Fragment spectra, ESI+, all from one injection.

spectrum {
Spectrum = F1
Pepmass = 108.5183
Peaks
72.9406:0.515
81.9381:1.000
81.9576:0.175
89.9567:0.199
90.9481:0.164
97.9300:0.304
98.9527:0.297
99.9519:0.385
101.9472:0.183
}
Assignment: Likely inorganic or metal-containing ion. Estimated probability 0.80. Retention 751 s.

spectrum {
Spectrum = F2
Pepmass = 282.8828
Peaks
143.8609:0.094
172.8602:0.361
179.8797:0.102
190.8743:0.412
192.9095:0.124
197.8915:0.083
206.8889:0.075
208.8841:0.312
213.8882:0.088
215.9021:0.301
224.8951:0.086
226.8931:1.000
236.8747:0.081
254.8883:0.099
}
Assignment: Likely inorganic or metal-containing ion. Estimated probability 0.80. Retention 745 s.

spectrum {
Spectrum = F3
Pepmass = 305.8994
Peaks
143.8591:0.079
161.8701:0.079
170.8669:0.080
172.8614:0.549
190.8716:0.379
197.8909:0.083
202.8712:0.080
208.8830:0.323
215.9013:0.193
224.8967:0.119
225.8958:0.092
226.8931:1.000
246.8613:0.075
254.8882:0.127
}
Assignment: Likely inorganic or metal-containing ion. Estimated probability 0.80. Retention 744 s.

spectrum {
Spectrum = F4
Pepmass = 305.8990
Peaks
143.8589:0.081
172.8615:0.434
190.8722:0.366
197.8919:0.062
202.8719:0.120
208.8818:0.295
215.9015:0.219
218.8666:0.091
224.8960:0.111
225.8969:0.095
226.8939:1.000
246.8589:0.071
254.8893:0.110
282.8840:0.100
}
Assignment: Likely inorganic or metal-containing ion. Estimated probability 0.80. Retention 746 s.

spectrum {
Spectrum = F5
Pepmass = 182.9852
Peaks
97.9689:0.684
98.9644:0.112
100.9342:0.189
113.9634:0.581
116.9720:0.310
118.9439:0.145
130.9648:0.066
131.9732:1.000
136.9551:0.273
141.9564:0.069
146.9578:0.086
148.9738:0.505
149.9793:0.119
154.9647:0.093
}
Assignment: Likely inorganic or metal-containing ion. Estimated probability 0.80. Retention 745 s.

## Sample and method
Organism or sample type: Mus musculus
Mass spectrometer: impact
Study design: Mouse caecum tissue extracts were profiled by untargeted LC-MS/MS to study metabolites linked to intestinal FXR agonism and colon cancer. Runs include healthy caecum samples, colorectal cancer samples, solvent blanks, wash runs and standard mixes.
Extract: methanol-water (1:1)
Method: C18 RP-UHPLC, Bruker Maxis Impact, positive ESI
Material: caecum tissue
Health: healthy
Data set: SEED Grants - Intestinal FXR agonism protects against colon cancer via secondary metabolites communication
